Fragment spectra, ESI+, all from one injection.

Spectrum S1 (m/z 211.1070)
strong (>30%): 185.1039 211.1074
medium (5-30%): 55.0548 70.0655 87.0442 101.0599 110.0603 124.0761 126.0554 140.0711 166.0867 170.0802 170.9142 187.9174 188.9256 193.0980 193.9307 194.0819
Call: Tentative composition C10H15N2O3+. A better scan would help confirm this. Retention time: 38 s.

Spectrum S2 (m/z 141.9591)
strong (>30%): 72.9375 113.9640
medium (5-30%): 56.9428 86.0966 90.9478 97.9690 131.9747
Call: Likely inorganic or metal-containing ion. Confidence 0.80. Retention time: 39 s.

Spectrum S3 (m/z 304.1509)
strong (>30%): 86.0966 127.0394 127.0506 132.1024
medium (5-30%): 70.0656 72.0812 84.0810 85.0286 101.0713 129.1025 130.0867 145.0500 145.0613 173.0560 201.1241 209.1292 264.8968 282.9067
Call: Likely formula C12H21N3O6 ([M+H]+, ion C12H22N3O6+). A better scan would help confirm this. Confidence 0.84. Retention time: 39 s.
Fragment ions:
  m/z 70.0656 C4H8N+
  m/z 72.0812 C4H10N+
  m/z 84.0810 C5H10N+
  m/z 85.0286 C4H5O2+
  m/z 86.0966 C5H12N+
  m/z 101.0713 C4H9N2O+
  m/z 127.0394 C6H7O3+
  m/z 127.0506 C5H7N2O2+
  m/z 129.1025 C6H13N2O+
  m/z 130.0867 C6H12NO2+
  m/z 132.1024 C6H14NO2+
  m/z 145.0500 C6H9O4+
  m/z 145.0613 C5H9N2O3+
  m/z 173.0560 C6H9N2O4+
  m/z 201.1241 C9H17N2O3+
  m/z 209.1292 C11H17N2O2+
Candidates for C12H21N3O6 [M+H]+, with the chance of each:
  Gly-Asp-Ile, CCC(C)C(NC(=O)C(CC(=O)O)NC(=O)CN)C(=O)O, p=12%
  Gly-Asp-Leu, CC(C)CC(NC(=O)C(CC(=O)O)NC(=O)CN)C(=O)O, p=6%
  Asp-Gly-Leu, CC(C)CC(NC(=O)CNC(=O)C(N)CC(=O)O)C(=O)O, p=3%
  other, p=79%

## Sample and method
Sample origin: Homo sapiens
Instrument: Q Exactive
Study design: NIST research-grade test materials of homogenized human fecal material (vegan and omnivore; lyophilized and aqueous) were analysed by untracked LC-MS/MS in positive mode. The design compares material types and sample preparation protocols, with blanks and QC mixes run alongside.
This injection: treatment: omnivore diet; material form: aqueous; material: feces; extract: methanol-water (1:1); method: Q Exactive, C18 reverse phase, positive mode
Dataset: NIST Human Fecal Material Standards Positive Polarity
